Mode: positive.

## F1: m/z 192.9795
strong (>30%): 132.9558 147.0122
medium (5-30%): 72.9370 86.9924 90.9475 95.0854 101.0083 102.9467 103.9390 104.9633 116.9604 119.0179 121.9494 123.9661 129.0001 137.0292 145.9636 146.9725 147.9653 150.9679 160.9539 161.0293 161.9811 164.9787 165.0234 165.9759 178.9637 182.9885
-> Likely inorganic or metal-containing ion. Confidence 0.80. Eluted at 867 s.

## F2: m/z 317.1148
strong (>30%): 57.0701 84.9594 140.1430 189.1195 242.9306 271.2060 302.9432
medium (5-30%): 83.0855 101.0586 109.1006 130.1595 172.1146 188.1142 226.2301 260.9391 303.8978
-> The ion is C16H22KO4+. Another ion of the same compound would help confirm this. Eluted at 863 s.

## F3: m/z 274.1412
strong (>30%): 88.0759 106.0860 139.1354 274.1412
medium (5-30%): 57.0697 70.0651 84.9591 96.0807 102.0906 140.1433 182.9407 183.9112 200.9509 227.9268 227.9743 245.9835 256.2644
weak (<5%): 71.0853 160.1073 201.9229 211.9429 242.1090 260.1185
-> Not annotated. Eluted at 873 s.

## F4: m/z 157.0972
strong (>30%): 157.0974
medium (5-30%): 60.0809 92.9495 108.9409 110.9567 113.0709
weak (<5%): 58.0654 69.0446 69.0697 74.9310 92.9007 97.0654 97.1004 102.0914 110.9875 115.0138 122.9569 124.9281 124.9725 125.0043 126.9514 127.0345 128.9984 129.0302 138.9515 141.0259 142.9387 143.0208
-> Best ion formula, uncertain: C7H13N2O2+. Eluted at 872 s.

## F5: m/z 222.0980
strong (>30%): 116.0528 [C5H10NS+] 172.1154 [C9H18NS+ (loss of H2OS)]
medium (5-30%): 57.0701 [C4H9+] 59.9905 [CH2NS+] 204.0879 [C9H18NS2+ (loss of H2O)] 222.0983 [C9H20NOS2+ (precursor)]
weak (<5%): 55.0543 [C4H7+] 89.0420 [C4H9S+] 128.1431 [C8H18N+ (loss of CH2OS2)] 163.0282
-> Tentatively hydroxy N,N-dibutylcarbamodithioate, CCCCN(CCCC)C(=S)SO (C9H19NOS2, [M+H]+). Class: Organonitrogen compounds. Confidence 0.60. Eluted at 868 s.
Chance of each structure for C9H19NOS2 [M+H]+: hydroxy N,N-dibutylcarbamodithioate, CCCCN(CCCC)C(=S)SO (0.60); not listed (0.40)

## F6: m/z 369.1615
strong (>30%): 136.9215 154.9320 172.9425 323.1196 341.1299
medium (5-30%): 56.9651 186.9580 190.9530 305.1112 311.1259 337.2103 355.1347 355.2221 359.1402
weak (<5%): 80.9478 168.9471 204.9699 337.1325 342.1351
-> Precursor loses C2H4 to 341.1299, C2H6O to 323.1196. Eluted at 868 s.

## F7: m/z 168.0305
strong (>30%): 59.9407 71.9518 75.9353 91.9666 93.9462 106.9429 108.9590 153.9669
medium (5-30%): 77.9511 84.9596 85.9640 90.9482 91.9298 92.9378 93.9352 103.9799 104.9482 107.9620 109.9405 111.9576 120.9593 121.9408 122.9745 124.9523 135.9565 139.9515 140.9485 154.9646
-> Likely inorganic or metal-containing ion. Confidence 0.80. Eluted at 864 s.

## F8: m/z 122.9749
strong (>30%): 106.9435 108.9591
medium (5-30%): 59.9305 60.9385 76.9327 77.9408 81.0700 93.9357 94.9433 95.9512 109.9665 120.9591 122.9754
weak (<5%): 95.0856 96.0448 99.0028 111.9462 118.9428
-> Likely inorganic or metal-containing ion. Confidence 0.80. Eluted at 862 s.

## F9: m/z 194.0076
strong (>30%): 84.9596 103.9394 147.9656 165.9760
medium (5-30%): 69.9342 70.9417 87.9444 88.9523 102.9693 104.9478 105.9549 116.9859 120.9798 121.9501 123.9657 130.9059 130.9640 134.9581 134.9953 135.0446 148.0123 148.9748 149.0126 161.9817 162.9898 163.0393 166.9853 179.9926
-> Likely inorganic or metal-containing ion. Confidence 0.80. Eluted at 872 s.

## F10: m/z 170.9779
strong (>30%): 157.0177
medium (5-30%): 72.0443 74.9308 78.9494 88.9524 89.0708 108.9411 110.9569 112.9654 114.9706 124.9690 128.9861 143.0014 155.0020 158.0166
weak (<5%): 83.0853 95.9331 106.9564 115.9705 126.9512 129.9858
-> Precursor loses C2H4O2 to 110.9569. Eluted at 870 s.

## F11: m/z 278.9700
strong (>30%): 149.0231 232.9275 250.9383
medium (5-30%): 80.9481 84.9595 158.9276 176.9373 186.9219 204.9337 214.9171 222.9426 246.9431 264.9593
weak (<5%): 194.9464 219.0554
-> Likely inorganic or metal-containing ion. Confidence 0.80. Eluted at 873 s.

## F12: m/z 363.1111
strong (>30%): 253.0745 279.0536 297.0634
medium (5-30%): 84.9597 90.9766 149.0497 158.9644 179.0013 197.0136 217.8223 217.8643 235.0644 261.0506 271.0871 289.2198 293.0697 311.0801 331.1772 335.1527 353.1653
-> Likely metal adduct ion. Confidence 0.61. Eluted at 863 s.

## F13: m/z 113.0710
strong (>30%): 113.0709 [C5H9N2O+ (precursor)]
medium (5-30%): 69.0447 [C3H5N2+ (loss of C2H4O)]
weak (<5%): 67.0542 69.0697 79.0539 81.0445 [C4H5N2+ (loss of CH4O)] 82.0293 [C4H4NO+ (loss of CH5N)] 85.0645 86.0601 [C4H8NO+ (loss of HCN)] 95.0601 [C5H7N2+ (loss of H2O)] 96.0807
-> Tentatively OCCn1ccnc1 (C5H8N2O, [M+H]+). Confidence 0.58. Eluted at 867 s.
Chance of each structure for C5H8N2O [M+H]+: OCCn1ccnc1 (0.58); not listed (0.42)

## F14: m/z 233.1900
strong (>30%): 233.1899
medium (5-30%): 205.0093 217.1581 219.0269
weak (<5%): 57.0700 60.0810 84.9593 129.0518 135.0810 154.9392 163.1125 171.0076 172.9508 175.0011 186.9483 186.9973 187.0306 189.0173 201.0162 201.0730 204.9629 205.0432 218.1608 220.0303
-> Best ion formula, uncertain: C16H25O+. Eluted at 866 s.

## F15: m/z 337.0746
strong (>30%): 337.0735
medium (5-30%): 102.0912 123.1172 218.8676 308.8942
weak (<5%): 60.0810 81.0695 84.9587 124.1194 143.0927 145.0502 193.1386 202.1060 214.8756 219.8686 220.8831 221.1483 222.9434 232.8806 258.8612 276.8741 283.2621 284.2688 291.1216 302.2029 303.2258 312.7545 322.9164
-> Unknown. Eluted at 862 s.

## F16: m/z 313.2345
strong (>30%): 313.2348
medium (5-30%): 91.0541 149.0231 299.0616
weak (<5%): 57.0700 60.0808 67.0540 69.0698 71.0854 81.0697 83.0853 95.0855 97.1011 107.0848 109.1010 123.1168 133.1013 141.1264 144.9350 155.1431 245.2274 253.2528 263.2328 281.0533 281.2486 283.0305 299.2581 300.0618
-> Unknown. Eluted at 870 s.

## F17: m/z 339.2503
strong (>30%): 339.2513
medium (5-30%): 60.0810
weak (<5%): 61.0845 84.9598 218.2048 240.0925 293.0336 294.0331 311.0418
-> Best ion formula, uncertain: C18H36NaO4+. Another ion of the same compound would help confirm this. Eluted at 863 s.

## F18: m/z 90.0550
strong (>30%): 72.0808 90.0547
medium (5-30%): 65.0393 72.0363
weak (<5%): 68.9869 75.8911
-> Best ion formula, uncertain: C3H8NO2+. Eluted at 867 s.

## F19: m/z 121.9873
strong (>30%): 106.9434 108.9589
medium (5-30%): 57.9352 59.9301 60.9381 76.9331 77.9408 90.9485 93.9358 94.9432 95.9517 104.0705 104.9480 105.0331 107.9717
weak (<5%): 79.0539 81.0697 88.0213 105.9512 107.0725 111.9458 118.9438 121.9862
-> Likely inorganic or metal-containing ion. Confidence 0.80. Eluted at 865 s.

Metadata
Organism: Mus musculus
Instrument: Q Exactive HF
Material: pancreatic islets
Title: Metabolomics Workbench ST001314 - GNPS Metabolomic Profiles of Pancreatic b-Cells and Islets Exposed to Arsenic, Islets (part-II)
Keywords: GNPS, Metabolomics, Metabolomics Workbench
